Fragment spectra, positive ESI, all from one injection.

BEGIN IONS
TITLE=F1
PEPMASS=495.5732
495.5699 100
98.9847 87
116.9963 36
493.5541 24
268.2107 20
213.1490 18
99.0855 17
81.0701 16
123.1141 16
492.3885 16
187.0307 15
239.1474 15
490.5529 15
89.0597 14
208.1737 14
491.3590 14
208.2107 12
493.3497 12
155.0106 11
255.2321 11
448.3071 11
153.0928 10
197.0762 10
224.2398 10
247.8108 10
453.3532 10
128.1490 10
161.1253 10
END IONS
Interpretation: Fragments with one fitting formula: 89.0597 C4H9O2+, 81.0701 C6H9+. Retention 506 s.

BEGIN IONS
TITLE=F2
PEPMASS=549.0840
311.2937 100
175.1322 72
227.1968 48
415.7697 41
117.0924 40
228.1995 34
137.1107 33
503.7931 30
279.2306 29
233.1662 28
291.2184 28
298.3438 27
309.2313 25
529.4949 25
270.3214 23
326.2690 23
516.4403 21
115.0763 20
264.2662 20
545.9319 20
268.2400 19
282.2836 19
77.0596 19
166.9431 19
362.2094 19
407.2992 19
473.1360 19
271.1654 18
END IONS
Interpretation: Fragments with one fitting formula: 115.0763 C6H11O2+, 77.0596 C3H9O2+. Retention 524 s.

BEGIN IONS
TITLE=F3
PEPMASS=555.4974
255.2312 100 C16H31O2+
283.2633 97 C18H35O2+
265.2518 62 C18H33O+
237.2199 58 C16H29O+
124.0864 43
135.1160 33 C10H15+
284.2648 31
227.1970 26
256.2372 20
219.2099 18 C16H27+
97.0985 18
271.2250 17 C16H31O3+
266.2527 17
113.1338 16
143.1083 14
501.4655 14 C34H61O2+
519.4836 12
149.1305 11
163.1467 11
535.4910 11
250.2521 11
298.2744 10
123.1145 10
553.3420 9
98.9868 9
215.1566 9
139.1120 8 C9H15O+
262.2498 8
END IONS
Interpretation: Tentatively 11-(11-hydroxyhexadecanoyloxy)octadecanoic acid, CCCCCCCC(CCCCCCCCCC(=O)O)OC(=O)CCCCCCCCCC(O)CCCCC or a related isomer (C34H66O5, [M+H]+). Retention 543 s.

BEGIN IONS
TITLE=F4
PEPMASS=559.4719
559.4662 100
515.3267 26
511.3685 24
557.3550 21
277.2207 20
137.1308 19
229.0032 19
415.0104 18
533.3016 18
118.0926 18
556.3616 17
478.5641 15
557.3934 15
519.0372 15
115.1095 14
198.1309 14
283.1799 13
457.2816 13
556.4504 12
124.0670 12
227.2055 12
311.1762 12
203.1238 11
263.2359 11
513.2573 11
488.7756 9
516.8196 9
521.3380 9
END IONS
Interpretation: Ion formula probably C34H64NaO4+. This ion alone may not settle the call. Retention 613 s.

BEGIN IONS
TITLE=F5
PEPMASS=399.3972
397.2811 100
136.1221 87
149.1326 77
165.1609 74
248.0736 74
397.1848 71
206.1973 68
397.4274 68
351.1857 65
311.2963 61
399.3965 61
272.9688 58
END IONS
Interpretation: Ion formula probably C29H51+. This scan alone may not settle the call. Retention 629 s.

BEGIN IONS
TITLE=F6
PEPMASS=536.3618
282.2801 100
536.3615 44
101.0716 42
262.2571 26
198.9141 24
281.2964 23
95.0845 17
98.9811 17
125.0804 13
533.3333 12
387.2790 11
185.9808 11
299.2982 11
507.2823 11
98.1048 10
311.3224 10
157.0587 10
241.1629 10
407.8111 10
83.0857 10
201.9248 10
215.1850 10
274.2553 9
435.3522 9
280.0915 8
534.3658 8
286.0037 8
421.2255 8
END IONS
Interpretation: Fragments with one fitting formula: 101.0716 C4H9N2O+, 83.0857 C6H11+. Retention 548 s.

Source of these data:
Organism or sample type: Homo sapiens
Mass spectrometer: maXis
Preparation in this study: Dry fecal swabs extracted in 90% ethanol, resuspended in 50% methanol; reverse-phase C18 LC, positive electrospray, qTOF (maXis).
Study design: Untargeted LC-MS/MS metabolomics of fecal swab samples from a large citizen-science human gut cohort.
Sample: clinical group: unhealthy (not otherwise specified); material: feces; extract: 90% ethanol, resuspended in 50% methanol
Title: AmericanGut3K dataset
